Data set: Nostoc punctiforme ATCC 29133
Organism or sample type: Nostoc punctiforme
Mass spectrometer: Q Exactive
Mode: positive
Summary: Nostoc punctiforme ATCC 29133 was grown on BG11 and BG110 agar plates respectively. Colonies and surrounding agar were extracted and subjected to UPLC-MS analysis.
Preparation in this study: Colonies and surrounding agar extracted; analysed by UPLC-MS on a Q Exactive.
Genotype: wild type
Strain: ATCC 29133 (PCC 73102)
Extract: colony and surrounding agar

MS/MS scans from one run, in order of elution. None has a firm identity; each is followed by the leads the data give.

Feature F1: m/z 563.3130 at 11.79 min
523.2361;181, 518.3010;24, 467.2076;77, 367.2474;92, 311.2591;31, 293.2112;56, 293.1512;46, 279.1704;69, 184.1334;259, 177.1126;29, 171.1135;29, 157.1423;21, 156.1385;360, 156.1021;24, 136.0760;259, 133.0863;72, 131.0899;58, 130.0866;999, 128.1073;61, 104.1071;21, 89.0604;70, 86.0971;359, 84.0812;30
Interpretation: Fragments with one fitting formula: 89.0604 C4H9O2+, 86.0971 C5H12N+. Commonly read as 86.0971 (leucine or isoleucine immonium), though other structures fit. Formula candidates: C33H43N2O6+, score 0.14.

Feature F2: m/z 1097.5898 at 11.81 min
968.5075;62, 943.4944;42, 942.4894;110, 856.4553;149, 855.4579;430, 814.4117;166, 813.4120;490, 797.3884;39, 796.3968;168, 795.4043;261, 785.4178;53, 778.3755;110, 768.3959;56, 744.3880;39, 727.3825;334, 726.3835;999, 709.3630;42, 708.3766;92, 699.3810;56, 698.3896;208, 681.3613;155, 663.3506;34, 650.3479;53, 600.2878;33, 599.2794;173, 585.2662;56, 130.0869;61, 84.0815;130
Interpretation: Fragments with one fitting formula: 130.0869 C6H12NO2+, 84.0815 C5H10N+.

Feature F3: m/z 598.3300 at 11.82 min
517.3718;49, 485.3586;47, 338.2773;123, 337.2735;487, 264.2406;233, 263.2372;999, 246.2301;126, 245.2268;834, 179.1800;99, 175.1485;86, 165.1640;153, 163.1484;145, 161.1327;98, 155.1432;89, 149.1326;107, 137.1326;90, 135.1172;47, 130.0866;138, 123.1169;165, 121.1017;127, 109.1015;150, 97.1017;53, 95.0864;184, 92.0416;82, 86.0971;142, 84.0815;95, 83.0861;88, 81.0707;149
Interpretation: Fragments with one fitting formula: 165.1640 C12H21+, 163.1484 C12H19+, 161.1327 C12H17+, 149.1326 C11H17+, 137.1326 C10H17+, 123.1169 C9H15+, 121.1017 C9H13+, 109.1015 C8H13+, 97.1017 C7H13+, 95.0864 C7H11+, 86.0971 C5H12N+, 84.0815 C5H10N+, 83.0861 C6H11+, 81.0707 C6H9+.

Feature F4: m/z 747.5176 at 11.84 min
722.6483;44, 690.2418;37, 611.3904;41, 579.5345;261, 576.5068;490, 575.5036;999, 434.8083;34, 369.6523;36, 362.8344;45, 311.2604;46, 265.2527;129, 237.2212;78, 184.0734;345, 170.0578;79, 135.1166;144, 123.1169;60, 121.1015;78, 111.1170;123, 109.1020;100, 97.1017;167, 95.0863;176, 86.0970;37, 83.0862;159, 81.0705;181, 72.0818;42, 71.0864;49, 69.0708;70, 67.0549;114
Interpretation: Formula candidates: C40H76O10P+, score 0.59; C42H71N2O9+, score 0.10. The first would be C40H75O10P as [M+H]+. Assuming C40H76O10P+: fragments: 579.5345 C37H71O4+, 575.5036 C37H67O4+, 311.2604 C19H35O3+, 265.2527 C18H33O+, 237.2212 C16H29O+, 135.1166 C10H15+, 123.1169 C9H15+, 121.1015 C9H13+, 111.1170 C8H15+, 109.1020 C8H13+, 97.1017 C7H13+, 95.0863 C7H11+, 83.0862 C6H11+, 81.0705 C6H9+, 71.0864 C5H11+, 69.0708 C5H9+, 67.0549 C5H7+.

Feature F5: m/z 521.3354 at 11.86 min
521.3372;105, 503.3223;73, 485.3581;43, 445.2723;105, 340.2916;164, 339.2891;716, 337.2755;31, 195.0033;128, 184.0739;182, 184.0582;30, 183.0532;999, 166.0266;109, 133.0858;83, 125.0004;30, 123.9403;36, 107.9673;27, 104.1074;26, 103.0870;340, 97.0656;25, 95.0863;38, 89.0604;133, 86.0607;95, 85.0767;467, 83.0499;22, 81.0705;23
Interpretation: Fragments with one fitting formula: 103.0870 C4H11N2O+, 89.0604 C4H9O2+, 86.0607 C4H8NO+, 85.0767 C4H9N2+.

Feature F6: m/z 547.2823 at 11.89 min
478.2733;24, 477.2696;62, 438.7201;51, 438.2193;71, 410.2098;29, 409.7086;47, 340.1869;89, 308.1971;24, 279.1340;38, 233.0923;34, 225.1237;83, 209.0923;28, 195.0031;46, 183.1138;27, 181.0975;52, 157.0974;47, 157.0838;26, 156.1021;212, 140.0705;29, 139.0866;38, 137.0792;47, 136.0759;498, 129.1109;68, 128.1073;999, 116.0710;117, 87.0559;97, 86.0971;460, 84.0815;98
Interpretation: Fragments with one fitting formula: 116.0710 C5H10NO2+, 87.0559 C3H7N2O+, 86.0971 C5H12N+, 84.0815 C5H10N+. Commonly read as 86.0971 (leucine or isoleucine immonium), though other structures fit.

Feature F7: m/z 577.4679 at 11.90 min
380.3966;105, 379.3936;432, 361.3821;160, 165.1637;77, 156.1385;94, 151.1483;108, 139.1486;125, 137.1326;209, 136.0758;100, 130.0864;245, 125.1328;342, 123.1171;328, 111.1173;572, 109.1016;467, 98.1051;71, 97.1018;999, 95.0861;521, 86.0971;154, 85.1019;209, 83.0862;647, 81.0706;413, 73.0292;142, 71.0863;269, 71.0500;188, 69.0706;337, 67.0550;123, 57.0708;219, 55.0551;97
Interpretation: Fragments with one fitting formula: 165.1637 C12H21+, 151.1483 C11H19+, 139.1486 C10H19+, 137.1326 C10H17+, 125.1328 C9H17+, 123.1171 C9H15+, 111.1173 C8H15+, 109.1016 C8H13+, 97.1018 C7H13+, 95.0861 C7H11+, 86.0971 C5H12N+, 85.1019 C6H13+, 83.0862 C6H11+, 81.0706 C6H9+, 73.0292 C3H5O2+, 71.0863 C5H11+, 71.0500 C4H7O+, 69.0706 C5H9+, 67.0550 C5H7+, 57.0708 C4H9+, 55.0551 C4H7+. Commonly read as 86.0971 (leucine or isoleucine immonium), though other structures fit.

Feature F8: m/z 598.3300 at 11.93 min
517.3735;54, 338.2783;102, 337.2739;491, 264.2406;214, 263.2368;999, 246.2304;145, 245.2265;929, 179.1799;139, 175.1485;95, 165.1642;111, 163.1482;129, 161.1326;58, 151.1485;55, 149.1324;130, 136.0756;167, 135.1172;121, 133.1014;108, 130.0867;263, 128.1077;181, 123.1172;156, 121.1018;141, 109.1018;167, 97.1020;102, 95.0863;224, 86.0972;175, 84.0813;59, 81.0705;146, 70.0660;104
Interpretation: Fragments with one fitting formula: 165.1642 C12H21+, 163.1482 C12H19+, 161.1326 C12H17+, 151.1485 C11H19+, 149.1324 C11H17+, 135.1172 C10H15+, 133.1014 C10H13+, 128.1077 C7H14NO+, 123.1172 C9H15+, 121.1018 C9H13+, 109.1018 C8H13+, 97.1020 C7H13+, 95.0863 C7H11+, 86.0972 C5H12N+, 84.0813 C5H10N+, 81.0705 C6H9+, 70.0660 C4H8N+. Commonly read as 86.0972 (leucine or isoleucine immonium), though other structures fit.

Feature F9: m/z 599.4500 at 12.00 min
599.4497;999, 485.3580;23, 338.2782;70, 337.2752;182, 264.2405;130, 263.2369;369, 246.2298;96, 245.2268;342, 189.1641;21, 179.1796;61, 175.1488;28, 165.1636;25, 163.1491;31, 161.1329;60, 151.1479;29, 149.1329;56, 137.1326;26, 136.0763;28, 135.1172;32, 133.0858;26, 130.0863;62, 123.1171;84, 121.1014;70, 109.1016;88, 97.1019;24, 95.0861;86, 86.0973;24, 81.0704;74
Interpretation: Likely formula C32H64O8 ([M+Na]+, ion C32H64NaO8+). Another ion of the same compound would help confirm this.
Peak assignments: 81.0704 C6H9+; 95.0861 C7H11+; 97.1019 C7H13+; 109.1016 C8H13+; 121.1014 C9H13+; 123.1171 C9H15+; 135.1172 C10H15+; 137.1326 C10H17+; 149.1329 C11H17+; 151.1479 C11H19+; 161.1329 C12H17+; 163.1491 C12H19+; 165.1636 C12H21+; 175.1488 C13H19+; 179.1796 C13H23+; 189.1641 C14H21+; 245.2268 C18H29+; 599.4497 precursor

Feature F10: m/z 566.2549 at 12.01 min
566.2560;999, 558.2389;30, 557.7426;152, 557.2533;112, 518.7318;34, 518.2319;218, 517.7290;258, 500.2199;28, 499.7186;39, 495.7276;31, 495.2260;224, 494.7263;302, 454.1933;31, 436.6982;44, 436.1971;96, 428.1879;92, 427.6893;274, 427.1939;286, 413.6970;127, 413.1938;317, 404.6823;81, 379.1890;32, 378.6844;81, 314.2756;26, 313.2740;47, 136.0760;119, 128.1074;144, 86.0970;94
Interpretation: Fragments with one fitting formula: 86.0970 C5H12N+.

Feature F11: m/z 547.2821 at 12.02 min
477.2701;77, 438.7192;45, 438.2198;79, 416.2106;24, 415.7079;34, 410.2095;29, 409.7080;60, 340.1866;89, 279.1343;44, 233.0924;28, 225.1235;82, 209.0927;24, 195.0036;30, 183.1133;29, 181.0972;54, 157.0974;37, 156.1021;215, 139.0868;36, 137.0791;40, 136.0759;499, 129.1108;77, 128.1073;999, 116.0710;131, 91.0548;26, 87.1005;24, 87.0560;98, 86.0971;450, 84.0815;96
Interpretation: Fragments with one fitting formula: 116.0710 C5H10NO2+, 87.0560 C3H7N2O+, 86.0971 C5H12N+, 84.0815 C5H10N+. Commonly read as 86.0971 (leucine or isoleucine immonium), though other structures fit.

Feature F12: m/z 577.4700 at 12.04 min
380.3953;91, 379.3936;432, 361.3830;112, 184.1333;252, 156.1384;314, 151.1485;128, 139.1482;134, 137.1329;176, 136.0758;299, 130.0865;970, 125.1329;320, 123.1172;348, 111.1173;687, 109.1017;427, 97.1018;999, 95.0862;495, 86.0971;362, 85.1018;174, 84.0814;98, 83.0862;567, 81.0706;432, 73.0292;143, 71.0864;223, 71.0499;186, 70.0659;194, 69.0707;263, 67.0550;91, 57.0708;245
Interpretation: Fragments with one fitting formula: 151.1485 C11H19+, 139.1482 C10H19+, 137.1329 C10H17+, 125.1329 C9H17+, 123.1172 C9H15+, 111.1173 C8H15+, 109.1017 C8H13+, 97.1018 C7H13+, 95.0862 C7H11+, 86.0971 C5H12N+, 85.1018 C6H13+, 84.0814 C5H10N+, 83.0862 C6H11+, 81.0706 C6H9+, 73.0292 C3H5O2+, 71.0864 C5H11+, 71.0499 C4H7O+, 70.0659 C4H8N+, 69.0707 C5H9+, 67.0550 C5H7+, 57.0708 C4H9+. Commonly read as 86.0971 (leucine or isoleucine immonium), 70.0659 (proline immonium), though other structures fit. Formula candidates: C33H61N4O4+, score 0.10.

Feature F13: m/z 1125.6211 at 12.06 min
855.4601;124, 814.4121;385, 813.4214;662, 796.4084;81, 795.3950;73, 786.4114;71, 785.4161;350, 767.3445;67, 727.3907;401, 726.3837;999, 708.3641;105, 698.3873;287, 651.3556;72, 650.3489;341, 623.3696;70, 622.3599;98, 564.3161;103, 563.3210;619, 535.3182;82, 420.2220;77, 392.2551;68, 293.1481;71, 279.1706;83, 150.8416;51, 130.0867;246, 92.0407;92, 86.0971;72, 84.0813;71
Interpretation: Fragments with one fitting formula: 86.0971 C5H12N+, 84.0813 C5H10N+.

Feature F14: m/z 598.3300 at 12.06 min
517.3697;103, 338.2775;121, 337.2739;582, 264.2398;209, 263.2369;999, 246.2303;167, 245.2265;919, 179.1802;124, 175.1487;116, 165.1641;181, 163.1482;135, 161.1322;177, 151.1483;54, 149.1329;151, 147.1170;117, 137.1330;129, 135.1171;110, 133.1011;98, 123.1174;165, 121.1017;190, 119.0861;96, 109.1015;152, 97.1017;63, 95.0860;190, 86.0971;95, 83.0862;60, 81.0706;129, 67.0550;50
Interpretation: Fragments with one fitting formula: 165.1641 C12H21+, 163.1482 C12H19+, 151.1483 C11H19+, 149.1329 C11H17+, 147.1170 C11H15+, 137.1330 C10H17+, 135.1171 C10H15+, 133.1011 C10H13+, 123.1174 C9H15+, 121.1017 C9H13+, 119.0861 C9H11+, 109.1015 C8H13+, 97.1017 C7H13+, 95.0860 C7H11+, 86.0971 C5H12N+, 83.0862 C6H11+, 81.0706 C6H9+, 67.0550 C5H7+.

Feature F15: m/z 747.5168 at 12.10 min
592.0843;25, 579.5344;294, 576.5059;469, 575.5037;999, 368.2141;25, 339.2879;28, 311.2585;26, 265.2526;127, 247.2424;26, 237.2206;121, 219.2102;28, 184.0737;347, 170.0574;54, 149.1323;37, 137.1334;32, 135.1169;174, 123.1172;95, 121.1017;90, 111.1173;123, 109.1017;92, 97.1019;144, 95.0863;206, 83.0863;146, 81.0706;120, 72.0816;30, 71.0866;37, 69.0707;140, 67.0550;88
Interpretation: Formula candidates: C40H76O10P+, score 0.55; C42H71N2O9+, score 0.14. The first would be C40H75O10P as [M+H]+. Assuming C40H76O10P+: assigned ions: 579.5344 C37H71O4+, 575.5037 C37H67O4+, 265.2526 C18H33O+, 135.1169 C10H15+, 123.1172 C9H15+, 121.1017 C9H13+, 111.1173 C8H15+, 109.1017 C8H13+, 97.1019 C7H13+, 95.0863 C7H11+, 83.0863 C6H11+, 81.0706 C6H9+, 69.0707 C5H9+, 67.0550 C5H7+.
